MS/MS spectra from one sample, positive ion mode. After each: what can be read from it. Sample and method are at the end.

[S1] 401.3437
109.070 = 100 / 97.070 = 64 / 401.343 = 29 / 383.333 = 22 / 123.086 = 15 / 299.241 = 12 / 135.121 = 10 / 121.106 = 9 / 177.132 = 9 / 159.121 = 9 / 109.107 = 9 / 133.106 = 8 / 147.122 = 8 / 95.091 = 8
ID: Ion C27H45O2+, likely [M+H]+ of C27H44O2; structure open. Much of the strong signal is not assigned to this ion. Observed at 8.2 min.

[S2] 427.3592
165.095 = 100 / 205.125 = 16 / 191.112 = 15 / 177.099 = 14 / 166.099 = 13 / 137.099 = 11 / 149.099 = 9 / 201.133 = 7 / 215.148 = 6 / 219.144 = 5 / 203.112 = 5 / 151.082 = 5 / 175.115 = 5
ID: The ion is C29H47O2+. A better scan would help confirm this. Much of the strong signal is not assigned to this ion. Observed at 8.3 min.

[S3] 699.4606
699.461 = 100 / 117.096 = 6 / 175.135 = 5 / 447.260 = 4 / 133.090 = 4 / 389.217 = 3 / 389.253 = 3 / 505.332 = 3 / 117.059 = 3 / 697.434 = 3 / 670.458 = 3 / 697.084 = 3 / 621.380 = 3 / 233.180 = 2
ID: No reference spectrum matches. No formula scored well. Observed at 8.6 min.

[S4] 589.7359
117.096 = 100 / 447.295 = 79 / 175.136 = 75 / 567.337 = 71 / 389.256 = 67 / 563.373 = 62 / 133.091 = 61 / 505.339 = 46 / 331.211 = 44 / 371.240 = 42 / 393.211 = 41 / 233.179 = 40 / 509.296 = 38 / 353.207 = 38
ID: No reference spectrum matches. No formula scored well. Observed at 8.7 min.

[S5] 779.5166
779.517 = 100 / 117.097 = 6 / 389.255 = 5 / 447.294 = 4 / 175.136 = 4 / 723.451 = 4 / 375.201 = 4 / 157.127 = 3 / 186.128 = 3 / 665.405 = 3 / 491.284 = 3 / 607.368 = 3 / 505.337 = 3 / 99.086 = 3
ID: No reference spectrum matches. No formula scored well. Losses from the precursor: C4H8 to 723.451. Observed at 8.9 min.

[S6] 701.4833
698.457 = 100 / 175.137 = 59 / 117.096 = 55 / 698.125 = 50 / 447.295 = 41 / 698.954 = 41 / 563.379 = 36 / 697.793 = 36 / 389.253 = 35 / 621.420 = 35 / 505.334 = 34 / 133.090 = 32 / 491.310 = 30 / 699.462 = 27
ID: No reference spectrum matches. Ranked ion formulas (unconfirmed): C44H60F3N4+ (76% of fragment height). Observed at 9.5 min.

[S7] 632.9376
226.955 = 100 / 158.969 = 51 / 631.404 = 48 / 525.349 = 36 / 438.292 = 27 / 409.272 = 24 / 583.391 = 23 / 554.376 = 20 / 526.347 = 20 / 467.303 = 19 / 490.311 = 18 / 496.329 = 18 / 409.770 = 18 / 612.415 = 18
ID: Likely inorganic or metal-containing ion. A better scan would help confirm this. (p = 0.75). Observed at 11.9 min.

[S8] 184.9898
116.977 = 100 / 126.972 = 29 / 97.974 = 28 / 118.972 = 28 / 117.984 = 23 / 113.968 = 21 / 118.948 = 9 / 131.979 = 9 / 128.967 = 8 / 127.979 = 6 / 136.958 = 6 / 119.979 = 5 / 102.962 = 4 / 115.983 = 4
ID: Likely inorganic or metal-containing ion. (p = 0.80). Observed at 12.4 min.

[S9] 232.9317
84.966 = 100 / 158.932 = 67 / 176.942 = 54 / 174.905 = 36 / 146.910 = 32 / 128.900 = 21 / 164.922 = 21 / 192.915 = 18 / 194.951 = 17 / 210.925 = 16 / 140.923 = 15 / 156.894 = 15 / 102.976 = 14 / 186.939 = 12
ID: Likely inorganic or metal-containing ion. (p = 0.80). Observed at 12.5 min.

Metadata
Source: Mus musculus
Acquired on: impact
Sample: material: feces; infection phase: post; method: LC-MS C18 positive ESI, maXis Impact; health: healthy; latitude and longitude as deposited: 32.84 N, 117.26 W; extract: 50% methanol; time: day 28 post-infection; treatment: uninfected control
Tags: Chagas, fecal, Trypanosoma cruzi
Accession: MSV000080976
